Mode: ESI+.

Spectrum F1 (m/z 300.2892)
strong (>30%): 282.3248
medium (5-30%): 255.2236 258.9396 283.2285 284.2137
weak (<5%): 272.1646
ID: Ion formula probably C18H38NO2+. Some main peaks are unassigned, so the spectrum may be mixed. Retention 91.9 min. Collision energy 35.

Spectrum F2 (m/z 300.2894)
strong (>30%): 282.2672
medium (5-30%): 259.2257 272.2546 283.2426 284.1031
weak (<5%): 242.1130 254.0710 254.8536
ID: Ion formula probably C18H38NO2+. Some main peaks are unassigned, so the spectrum may be mixed. Retention 91.9 min. Collision energy 35.

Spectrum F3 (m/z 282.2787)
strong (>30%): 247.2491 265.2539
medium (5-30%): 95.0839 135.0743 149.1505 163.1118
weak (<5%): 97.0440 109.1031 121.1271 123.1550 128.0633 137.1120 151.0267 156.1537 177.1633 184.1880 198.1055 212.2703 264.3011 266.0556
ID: Ion formula probably C18H36NO+. Retention 92.1 min. Collision energy 35.

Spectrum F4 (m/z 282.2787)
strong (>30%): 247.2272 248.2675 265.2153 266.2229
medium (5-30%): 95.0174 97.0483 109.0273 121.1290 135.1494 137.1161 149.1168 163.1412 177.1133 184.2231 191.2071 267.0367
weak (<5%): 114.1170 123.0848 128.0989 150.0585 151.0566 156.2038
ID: Ion formula probably C18H36NO+. Some main peaks are unassigned, so the spectrum may be mixed. Retention 92.1 min. Collision energy 35.

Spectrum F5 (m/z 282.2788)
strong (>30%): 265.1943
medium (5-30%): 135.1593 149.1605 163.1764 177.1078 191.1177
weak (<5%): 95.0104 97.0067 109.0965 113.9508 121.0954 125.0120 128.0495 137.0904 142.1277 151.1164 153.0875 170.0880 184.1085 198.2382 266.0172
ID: Ion formula probably C18H36NO+. Some main peaks are unassigned, so the spectrum may be mixed. Retention 92.2 min. Collision energy 35.

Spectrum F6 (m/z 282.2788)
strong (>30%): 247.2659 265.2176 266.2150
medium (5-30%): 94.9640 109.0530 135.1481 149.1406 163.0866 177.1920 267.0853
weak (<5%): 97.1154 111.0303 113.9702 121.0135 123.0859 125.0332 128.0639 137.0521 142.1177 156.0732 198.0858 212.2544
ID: Ion formula probably C18H36NO+. A better scan would help confirm this. Some main peaks are unassigned, so the spectrum may be mixed. Retention 92.2 min. Collision energy 35.

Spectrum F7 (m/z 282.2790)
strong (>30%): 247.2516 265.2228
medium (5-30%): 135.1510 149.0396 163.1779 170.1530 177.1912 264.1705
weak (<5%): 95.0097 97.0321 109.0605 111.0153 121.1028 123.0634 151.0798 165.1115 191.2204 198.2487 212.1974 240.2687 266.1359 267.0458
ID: Ion formula probably C18H36NO+. Some main peaks are unassigned, so the spectrum may be mixed. Retention 92.5 min. Collision energy 35.

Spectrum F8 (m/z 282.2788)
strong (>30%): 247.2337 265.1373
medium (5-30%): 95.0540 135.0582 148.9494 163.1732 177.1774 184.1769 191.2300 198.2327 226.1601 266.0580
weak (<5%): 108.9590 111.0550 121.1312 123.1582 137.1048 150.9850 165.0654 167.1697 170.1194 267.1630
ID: Ion formula probably C18H36NO+. Some main peaks are unassigned, so the spectrum may be mixed. Retention 92.6 min. Collision energy 35.

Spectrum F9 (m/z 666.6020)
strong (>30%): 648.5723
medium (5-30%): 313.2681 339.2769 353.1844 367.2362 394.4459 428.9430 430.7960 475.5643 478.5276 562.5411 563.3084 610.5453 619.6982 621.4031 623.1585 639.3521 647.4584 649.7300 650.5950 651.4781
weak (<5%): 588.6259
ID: Ion formula probably C41H80NO5+. Retention 92.9 min. Collision energy 35.

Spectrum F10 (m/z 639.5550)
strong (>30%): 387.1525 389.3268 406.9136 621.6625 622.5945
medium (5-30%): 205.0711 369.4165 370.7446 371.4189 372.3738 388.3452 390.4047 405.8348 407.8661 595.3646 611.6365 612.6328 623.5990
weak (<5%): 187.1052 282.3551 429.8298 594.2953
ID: Ion formula probably C39H75O6+. Some main peaks are unassigned, so the spectrum may be mixed. Retention 93.2 min. Collision energy 35.

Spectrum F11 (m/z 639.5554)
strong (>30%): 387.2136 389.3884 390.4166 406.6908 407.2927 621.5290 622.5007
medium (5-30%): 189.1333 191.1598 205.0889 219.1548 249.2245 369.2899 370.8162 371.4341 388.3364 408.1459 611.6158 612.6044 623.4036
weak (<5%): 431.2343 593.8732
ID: Ion formula probably C39H75O6+. A better scan would help confirm this. Some main peaks are unassigned, so the spectrum may be mixed. Retention 93.2 min. Collision energy 35.

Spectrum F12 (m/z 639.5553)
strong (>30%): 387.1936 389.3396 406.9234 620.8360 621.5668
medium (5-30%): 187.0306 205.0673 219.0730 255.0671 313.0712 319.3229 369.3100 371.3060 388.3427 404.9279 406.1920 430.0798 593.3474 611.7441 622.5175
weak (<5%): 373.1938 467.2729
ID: Ion formula probably C39H75O6+. A better scan would help confirm this. Some main peaks are unassigned, so the spectrum may be mixed. Retention 93.3 min. Collision energy 35.

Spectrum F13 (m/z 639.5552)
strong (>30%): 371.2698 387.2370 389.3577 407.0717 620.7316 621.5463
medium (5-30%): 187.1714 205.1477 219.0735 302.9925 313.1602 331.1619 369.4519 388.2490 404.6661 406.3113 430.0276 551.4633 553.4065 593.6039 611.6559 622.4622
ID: Ion formula probably C39H75O6+. Some main peaks are unassigned, so the spectrum may be mixed. Retention 93.4 min. Collision energy 35.

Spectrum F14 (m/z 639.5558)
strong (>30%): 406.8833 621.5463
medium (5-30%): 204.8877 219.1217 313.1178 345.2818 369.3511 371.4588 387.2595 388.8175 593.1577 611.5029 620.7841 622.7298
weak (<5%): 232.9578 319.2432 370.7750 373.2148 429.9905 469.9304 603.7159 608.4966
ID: Ion formula probably C39H75O6+. Some main peaks are unassigned, so the spectrum may be mixed. Retention 93.4 min. Collision energy 35.

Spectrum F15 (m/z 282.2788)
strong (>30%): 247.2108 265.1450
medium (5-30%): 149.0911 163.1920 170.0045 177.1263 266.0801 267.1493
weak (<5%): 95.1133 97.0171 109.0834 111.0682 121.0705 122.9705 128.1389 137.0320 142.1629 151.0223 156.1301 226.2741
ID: Ion formula probably C18H36NO+. Some main peaks are unassigned, so the spectrum may be mixed. Retention 93.4 min. Collision energy 35.

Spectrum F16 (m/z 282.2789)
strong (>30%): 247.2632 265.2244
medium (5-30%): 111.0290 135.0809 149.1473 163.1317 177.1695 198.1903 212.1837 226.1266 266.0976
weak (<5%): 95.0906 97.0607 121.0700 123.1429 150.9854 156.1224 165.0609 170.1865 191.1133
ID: Ion formula probably C18H36NO+. Some main peaks are unassigned, so the spectrum may be mixed. Retention 93.4 min. Collision energy 35.

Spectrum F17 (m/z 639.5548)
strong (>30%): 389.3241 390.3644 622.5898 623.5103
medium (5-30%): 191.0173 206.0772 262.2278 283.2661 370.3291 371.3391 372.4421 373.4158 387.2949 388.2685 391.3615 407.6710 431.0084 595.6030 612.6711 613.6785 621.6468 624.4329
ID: Ion formula probably C39H75O6+. A better scan would help confirm this. Some main peaks are unassigned, so the spectrum may be mixed. Retention 93.4 min. Collision energy 35.

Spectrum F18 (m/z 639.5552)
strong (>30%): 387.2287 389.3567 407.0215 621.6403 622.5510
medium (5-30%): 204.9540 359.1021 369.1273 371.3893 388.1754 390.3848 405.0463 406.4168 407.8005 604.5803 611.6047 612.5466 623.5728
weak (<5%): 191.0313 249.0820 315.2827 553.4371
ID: Ion formula probably C39H75O6+. A better scan would help confirm this. Some main peaks are unassigned, so the spectrum may be mixed. Retention 93.6 min. Collision energy 35.

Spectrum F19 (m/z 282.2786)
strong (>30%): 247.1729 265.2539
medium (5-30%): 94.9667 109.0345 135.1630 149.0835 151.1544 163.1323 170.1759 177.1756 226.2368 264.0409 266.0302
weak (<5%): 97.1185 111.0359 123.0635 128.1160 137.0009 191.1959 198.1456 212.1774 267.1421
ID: Ion formula probably C18H36NO+. Retention 93.8 min. Collision energy 35.

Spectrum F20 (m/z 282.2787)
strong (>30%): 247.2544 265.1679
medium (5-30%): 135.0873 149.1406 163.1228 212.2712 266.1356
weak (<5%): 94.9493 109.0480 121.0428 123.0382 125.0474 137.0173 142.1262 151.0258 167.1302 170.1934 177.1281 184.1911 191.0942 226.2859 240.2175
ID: Ion formula probably C18H36NO+. A better scan would help confirm this. Some main peaks are unassigned, so the spectrum may be mixed. Retention 93.8 min. Collision energy 35.

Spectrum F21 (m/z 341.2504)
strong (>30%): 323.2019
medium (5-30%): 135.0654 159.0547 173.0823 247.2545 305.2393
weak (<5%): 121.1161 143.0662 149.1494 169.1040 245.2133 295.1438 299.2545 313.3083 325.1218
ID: Fragments with one fitting formula: 135.0654 C5H11O4+. Retention 94.0 min. Collision energy 35.

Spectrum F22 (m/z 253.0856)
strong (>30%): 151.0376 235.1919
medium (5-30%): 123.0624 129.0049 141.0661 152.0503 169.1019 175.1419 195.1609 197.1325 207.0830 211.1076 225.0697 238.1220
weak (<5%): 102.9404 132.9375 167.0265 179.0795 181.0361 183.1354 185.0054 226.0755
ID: Fragments with one fitting formula: 169.1019 C13H13+. Retention 94.0 min. Collision energy 35.

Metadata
Acquired on: LTQ-FT (Thermo Fisher Scientific)
Sample: blank or medium control
Study: LC-MS analysis of parsley
